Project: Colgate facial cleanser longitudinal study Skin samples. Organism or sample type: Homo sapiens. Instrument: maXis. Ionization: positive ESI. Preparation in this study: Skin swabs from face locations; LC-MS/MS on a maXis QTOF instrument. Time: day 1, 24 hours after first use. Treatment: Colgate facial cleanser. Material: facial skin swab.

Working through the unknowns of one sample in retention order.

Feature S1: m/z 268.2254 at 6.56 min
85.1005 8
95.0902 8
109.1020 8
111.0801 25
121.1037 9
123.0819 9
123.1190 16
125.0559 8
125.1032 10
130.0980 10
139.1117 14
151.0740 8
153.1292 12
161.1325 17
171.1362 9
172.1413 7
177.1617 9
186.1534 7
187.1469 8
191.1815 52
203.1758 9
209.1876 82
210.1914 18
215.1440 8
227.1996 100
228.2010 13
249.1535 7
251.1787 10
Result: Tentative composition C16H30NO2+. A better scan would help confirm this. Some main peaks are unassigned, so the spectrum may be mixed.

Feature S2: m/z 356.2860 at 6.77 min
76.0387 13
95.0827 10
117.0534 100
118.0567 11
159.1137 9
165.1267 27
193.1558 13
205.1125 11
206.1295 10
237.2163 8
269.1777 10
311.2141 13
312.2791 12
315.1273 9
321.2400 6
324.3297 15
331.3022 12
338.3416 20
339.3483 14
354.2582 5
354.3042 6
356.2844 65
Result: By mass alone: 117.0534 C5H9O3+, 76.0387 C2H6NO2+.

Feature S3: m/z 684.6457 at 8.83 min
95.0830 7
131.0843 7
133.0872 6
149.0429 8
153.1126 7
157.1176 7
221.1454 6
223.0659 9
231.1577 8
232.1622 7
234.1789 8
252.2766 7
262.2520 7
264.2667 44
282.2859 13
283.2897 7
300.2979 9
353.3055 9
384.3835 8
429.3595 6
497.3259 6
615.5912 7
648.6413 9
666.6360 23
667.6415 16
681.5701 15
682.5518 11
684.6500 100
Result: Tentative composition C42H86NO5+.
